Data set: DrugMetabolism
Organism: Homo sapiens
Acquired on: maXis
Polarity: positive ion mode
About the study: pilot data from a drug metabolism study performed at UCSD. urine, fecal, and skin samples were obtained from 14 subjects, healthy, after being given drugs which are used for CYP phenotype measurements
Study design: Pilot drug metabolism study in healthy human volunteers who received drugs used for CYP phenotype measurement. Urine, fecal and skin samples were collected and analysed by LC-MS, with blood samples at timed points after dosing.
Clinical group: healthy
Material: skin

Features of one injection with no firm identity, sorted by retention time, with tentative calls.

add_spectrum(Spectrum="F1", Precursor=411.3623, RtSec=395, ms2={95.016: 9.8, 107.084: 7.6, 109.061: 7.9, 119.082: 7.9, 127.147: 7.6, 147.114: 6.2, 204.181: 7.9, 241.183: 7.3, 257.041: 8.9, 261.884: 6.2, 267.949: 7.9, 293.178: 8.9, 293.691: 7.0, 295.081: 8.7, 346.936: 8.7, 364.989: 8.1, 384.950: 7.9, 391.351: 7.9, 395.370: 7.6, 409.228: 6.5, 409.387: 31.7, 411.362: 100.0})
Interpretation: Ion formula probably C29H47O+. This scan alone may not settle the call.

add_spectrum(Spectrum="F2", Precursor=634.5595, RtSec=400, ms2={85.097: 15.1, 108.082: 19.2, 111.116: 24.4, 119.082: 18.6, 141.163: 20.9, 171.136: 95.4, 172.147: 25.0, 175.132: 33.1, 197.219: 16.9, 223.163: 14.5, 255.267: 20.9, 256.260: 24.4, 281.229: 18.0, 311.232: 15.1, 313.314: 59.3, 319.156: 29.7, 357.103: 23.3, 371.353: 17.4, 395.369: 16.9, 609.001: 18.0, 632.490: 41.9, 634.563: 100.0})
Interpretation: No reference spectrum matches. No formula scored well. Fragments with one fitting formula: 141.163 C10H21+, 111.116 C8H15+.

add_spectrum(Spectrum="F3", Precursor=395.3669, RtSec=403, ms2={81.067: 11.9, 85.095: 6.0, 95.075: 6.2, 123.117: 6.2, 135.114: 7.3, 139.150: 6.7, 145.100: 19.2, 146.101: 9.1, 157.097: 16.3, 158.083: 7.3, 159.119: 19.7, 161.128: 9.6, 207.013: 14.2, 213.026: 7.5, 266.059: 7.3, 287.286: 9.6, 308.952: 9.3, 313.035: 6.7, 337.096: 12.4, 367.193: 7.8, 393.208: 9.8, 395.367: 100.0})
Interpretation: Ion formula probably C29H47+. This scan alone may not settle the call.

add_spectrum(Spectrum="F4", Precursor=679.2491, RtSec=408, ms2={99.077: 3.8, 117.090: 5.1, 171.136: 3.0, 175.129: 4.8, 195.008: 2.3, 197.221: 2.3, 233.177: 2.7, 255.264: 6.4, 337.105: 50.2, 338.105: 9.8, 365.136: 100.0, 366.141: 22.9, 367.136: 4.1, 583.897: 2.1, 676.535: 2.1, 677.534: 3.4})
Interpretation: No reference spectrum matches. No formula scored well.

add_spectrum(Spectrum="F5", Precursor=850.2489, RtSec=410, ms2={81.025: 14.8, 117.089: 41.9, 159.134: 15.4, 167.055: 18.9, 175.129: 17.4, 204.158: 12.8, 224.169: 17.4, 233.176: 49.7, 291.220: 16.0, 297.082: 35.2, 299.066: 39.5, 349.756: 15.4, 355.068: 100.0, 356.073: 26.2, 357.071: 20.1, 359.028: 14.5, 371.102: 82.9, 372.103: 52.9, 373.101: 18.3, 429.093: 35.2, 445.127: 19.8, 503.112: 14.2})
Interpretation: Likely siloxane background ion. This scan alone may not settle the call. Confidence 0.93.

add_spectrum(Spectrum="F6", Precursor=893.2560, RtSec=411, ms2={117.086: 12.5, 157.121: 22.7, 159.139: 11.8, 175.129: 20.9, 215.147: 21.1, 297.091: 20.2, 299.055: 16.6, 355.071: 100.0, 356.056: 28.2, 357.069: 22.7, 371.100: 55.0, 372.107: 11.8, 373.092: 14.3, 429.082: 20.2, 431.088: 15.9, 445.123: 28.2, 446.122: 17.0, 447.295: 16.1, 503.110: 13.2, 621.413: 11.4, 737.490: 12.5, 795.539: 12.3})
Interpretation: Likely siloxane background ion. This scan alone may not settle the call. Confidence 0.93.

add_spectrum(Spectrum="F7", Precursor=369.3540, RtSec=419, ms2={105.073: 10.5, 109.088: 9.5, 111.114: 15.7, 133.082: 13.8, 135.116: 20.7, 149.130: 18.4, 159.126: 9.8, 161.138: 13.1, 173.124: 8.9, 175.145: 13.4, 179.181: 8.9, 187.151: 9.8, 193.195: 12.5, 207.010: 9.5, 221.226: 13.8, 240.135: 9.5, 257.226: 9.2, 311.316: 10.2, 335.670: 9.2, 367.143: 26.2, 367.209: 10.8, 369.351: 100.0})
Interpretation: Composition C27H45+; not identified further. This scan alone may not settle the call.

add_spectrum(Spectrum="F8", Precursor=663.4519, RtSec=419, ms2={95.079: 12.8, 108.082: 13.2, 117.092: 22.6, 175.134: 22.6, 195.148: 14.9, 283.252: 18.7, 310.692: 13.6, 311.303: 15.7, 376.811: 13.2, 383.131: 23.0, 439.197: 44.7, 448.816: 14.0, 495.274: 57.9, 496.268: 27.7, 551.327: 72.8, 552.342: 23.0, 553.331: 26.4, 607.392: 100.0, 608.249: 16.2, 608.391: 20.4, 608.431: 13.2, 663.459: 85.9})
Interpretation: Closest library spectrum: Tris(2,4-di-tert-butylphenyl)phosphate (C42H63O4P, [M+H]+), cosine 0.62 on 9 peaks; too weak to name it. No formula scored well. Losses from the precursor: C4H8 to 607.392.
